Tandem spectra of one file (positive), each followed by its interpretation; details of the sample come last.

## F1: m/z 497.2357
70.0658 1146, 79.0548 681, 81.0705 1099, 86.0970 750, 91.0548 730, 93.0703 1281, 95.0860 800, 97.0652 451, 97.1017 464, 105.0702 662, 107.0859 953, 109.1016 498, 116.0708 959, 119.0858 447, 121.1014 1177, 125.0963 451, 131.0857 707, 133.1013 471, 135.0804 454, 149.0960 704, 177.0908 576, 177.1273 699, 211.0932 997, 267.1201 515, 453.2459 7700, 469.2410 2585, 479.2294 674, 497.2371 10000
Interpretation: Neutral losses: CO to 469.2410, CO2 to 453.2459. Small ions: 121.1014 C9H13+, 116.0708 C5H10NO2+, 107.0859 C8H11+, 95.0860 C7H11+, 93.0703 C7H9+. Observed at 11.5 min.

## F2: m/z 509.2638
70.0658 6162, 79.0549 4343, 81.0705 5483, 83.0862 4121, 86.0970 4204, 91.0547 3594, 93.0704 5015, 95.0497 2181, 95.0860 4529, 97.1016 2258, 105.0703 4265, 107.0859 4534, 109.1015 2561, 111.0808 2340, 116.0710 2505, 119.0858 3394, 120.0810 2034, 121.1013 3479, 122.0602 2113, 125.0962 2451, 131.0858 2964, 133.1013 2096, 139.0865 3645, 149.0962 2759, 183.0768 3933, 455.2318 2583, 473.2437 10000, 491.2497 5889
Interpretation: Neutral losses: 2 H2O to 473.2437. C29H37N2O6+; most likely C29H36N2O6 as [M+H]+. No structure assigned. This scan alone may not settle the call. Observed at 11.3 min.

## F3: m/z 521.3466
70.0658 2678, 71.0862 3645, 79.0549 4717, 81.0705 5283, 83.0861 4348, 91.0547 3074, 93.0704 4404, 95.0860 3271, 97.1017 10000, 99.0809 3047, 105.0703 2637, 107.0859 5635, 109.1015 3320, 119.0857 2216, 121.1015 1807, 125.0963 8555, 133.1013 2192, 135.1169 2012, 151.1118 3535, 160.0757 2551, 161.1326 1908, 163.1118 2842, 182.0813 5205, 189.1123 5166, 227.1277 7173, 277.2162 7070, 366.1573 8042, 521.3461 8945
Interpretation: Small ions: 125.0963 C8H13O+, 107.0859 C8H11+, 97.1017 C7H13+, 93.0704 C7H9+, 83.0861 C6H11+. Observed at 11.5 min.

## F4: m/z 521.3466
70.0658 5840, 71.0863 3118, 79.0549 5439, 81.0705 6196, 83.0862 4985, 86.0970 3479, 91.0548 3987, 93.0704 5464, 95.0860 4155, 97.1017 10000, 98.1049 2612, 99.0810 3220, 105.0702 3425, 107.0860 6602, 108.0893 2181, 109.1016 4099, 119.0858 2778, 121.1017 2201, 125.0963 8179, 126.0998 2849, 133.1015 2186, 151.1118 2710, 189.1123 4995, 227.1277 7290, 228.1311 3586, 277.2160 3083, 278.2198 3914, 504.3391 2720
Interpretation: Small ions: 125.0963 C8H13O+, 107.0860 C8H11+, 97.1017 C7H13+, 93.0704 C7H9+, 83.0862 C6H11+. Observed at 11.7 min.

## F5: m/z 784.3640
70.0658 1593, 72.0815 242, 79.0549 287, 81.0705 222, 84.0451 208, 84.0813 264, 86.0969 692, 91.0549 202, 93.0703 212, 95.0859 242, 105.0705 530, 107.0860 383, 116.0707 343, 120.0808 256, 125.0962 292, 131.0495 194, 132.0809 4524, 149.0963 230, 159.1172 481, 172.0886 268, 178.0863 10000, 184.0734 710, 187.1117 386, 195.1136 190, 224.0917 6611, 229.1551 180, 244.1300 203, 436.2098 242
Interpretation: Small ions: 132.0809 C9H10N+, 105.0705 C8H9+, 86.0969 C5H12N+. Observed at 11.3 min.

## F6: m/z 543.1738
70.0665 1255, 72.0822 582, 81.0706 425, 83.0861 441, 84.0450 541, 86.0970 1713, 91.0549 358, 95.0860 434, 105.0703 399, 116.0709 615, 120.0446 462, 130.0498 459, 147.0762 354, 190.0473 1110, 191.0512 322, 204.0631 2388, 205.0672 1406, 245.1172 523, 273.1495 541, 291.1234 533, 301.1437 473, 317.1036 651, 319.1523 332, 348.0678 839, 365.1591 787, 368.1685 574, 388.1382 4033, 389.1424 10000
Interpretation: Small ions: 116.0709 C5H10NO2+, 86.0970 C5H12N+, 84.0450 C4H6NO+. Often a marker: 86.0970 (leucine or isoleucine immonium); isomers are possible. Observed at 11.5 min.

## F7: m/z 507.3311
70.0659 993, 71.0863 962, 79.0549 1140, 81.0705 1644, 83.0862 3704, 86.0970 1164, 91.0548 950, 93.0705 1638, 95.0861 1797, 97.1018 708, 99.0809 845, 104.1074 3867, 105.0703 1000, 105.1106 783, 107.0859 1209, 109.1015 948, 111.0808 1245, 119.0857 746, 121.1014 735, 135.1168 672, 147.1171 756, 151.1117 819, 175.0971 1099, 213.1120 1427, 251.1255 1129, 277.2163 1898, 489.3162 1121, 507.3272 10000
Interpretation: Small ions: 111.0808 C7H11O+, 104.1074 C5H14NO+, 95.0861 C7H11+, 93.0705 C7H9+, 83.0862 C6H11+. Often a marker: 104.1074 (choline); isomers are possible. Observed at 11.6 min.

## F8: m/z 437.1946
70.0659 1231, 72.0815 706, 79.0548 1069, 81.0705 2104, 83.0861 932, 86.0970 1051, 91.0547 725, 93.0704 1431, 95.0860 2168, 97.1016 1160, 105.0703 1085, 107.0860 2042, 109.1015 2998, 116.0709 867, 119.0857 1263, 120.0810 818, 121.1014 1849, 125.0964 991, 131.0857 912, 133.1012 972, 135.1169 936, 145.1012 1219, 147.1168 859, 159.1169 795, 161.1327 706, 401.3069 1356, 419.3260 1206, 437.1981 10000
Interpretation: Small ions: 121.1014 C9H13+, 109.1015 C8H13+, 107.0860 C8H11+, 95.0860 C7H11+, 81.0705 C6H9+. Ranked ion formulas (unconfirmed): C18H33N2O8S+, score 0.34. Observed at 11.5 min.

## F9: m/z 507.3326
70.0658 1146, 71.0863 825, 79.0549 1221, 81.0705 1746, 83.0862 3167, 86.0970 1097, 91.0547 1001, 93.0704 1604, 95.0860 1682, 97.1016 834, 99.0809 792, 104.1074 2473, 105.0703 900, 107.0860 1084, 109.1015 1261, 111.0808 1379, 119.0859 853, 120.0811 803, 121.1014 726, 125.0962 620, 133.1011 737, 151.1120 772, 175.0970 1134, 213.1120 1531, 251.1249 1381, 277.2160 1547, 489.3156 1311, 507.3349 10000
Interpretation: Small ions: 111.0808 C7H11O+, 104.1074 C5H14NO+, 95.0860 C7H11+, 93.0704 C7H9+, 83.0862 C6H11+. Often a marker: 104.1074 (choline); isomers are possible. Observed at 11.6 min.

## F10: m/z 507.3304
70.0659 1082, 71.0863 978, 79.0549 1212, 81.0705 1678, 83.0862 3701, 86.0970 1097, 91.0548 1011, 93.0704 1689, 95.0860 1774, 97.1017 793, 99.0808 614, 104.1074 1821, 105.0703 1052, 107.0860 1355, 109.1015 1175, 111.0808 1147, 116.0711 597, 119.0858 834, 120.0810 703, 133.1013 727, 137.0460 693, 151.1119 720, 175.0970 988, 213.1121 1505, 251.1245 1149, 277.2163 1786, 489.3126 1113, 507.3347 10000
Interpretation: Small ions: 104.1074 C5H14NO+, 95.0860 C7H11+, 93.0704 C7H9+, 83.0862 C6H11+, 81.0705 C6H9+. Often a marker: 104.1074 (choline); isomers are possible. Observed at 11.6 min.

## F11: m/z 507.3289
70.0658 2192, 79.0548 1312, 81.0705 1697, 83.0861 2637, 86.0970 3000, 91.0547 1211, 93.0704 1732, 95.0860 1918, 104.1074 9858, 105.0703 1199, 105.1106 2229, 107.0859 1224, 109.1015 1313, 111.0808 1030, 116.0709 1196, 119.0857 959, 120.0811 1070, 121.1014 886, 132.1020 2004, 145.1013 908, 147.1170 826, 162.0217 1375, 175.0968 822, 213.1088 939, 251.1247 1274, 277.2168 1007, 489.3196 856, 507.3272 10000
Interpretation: Small ions: 132.1020 C6H14NO2+, 104.1074 C5H14NO+, 95.0860 C7H11+, 86.0970 C5H12N+, 83.0861 C6H11+. Often a marker: 104.1074 (choline), 86.0970 (leucine or isoleucine immonium); isomers are possible. Ranked ion formulas (unconfirmed): C24H47N2O9+, score 0.15. Observed at 11.4 min.

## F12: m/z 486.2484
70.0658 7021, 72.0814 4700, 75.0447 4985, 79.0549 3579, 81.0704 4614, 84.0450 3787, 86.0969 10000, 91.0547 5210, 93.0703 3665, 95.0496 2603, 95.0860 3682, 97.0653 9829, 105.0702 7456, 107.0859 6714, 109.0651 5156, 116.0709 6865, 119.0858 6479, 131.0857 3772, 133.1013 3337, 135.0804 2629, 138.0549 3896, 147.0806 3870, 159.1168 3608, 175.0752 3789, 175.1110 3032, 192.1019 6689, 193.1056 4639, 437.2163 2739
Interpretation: Tentative composition C27H36NO7+. Observed at 11.2 min.

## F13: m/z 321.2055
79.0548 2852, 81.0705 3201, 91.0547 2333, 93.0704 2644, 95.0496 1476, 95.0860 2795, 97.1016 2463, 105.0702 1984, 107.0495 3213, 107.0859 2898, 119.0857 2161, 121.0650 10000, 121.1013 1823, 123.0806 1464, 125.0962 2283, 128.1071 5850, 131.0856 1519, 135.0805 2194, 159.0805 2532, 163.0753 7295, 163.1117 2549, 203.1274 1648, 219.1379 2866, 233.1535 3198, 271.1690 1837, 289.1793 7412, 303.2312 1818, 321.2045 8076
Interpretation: Neutral losses: CH4O to 289.1793. Small ions: 128.1071 C7H14NO+, 121.0650 C8H9O+, 107.0859 C8H11+, 107.0495 C7H7O+, 81.0705 C6H9+. Observed at 11.4 min.

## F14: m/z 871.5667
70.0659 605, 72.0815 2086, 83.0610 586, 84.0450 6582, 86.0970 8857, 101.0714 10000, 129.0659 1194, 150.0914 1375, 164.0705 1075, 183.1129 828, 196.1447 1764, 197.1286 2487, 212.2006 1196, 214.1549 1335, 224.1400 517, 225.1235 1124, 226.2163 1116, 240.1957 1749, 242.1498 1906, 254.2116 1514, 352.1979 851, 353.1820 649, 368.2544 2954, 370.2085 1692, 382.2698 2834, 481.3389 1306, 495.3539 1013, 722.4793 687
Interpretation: Small ions: 150.0914 C9H12NO+, 129.0659 C5H9N2O2+, 101.0714 C4H9N2O+, 86.0970 C5H12N+, 84.0450 C4H6NO+. Often a marker: 86.0970 (leucine or isoleucine immonium), 84.0450 (glutamate or glutamine fragment); isomers are possible. Observed at 11.2 min.

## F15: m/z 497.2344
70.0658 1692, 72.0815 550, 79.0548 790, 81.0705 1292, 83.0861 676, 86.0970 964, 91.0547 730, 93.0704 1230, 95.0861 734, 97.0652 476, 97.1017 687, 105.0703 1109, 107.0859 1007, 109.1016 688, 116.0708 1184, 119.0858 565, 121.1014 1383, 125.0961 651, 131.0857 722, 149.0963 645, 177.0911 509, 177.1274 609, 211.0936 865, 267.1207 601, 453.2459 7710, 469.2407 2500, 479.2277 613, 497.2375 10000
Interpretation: Neutral losses: CO to 469.2407, CO2 to 453.2459. Small ions: 121.1014 C9H13+, 116.0708 C5H10NO2+, 105.0703 C8H9+, 93.0704 C7H9+, 81.0705 C6H9+. Ranked ion formulas (unconfirmed): C20H37N2O12+, score 0.45. Observed at 11.5 min.

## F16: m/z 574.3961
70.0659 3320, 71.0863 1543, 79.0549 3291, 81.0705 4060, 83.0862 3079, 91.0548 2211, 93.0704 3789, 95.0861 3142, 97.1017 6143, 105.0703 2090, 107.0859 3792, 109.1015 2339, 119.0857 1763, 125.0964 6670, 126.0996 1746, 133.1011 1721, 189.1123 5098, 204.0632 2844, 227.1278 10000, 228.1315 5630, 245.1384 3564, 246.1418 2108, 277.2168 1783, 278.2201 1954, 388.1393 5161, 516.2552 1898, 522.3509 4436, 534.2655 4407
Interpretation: Small ions: 125.0964 C8H13O+, 107.0859 C8H11+, 97.1017 C7H13+, 95.0861 C7H11+, 93.0704 C7H9+. Observed at 11.6 min.

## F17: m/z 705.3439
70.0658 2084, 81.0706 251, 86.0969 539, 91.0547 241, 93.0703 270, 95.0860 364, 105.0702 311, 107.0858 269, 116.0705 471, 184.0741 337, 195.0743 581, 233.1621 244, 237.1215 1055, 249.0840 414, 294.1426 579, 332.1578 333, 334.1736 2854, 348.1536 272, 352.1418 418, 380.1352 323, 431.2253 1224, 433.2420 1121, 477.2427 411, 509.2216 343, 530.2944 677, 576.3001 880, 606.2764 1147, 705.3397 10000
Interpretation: Small ions: 116.0705 C5H10NO2+, 105.0702 C8H9+, 95.0860 C7H11+, 93.0703 C7H9+, 86.0969 C5H12N+. Observed at 11.5 min.

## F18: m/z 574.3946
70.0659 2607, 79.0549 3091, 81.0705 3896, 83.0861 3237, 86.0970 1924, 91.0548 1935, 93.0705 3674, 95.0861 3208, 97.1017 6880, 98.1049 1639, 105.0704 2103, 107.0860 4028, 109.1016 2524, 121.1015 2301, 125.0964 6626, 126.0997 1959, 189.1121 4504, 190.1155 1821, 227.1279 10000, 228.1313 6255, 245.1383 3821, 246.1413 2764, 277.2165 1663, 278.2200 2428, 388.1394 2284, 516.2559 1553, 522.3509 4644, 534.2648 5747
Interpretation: Small ions: 125.0964 C8H13O+, 107.0860 C8H11+, 97.1017 C7H13+, 93.0705 C7H9+, 83.0861 C6H11+. Ranked ion formulas (unconfirmed): C30H56NO9+, score 0.61. Observed at 11.7 min.

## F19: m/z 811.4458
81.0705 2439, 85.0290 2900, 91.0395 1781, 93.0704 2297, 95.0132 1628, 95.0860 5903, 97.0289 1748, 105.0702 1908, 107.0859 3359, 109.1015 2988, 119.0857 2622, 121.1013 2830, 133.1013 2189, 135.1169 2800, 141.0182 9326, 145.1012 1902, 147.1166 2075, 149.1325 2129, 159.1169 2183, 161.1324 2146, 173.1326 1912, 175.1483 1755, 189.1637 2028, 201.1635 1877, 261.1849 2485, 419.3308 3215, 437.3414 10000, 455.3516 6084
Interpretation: Small ions: 141.0182 C6H5O4+, 109.1015 C8H13+, 107.0859 C8H11+, 95.0860 C7H11+, 85.0290 C4H5O2+. Observed at 11.3 min.

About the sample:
Organism listed for the study: Streptomyces
MS platform: Q Exactive
Extract: methanol
Medium: SY
Genotype: wild type
Dataset: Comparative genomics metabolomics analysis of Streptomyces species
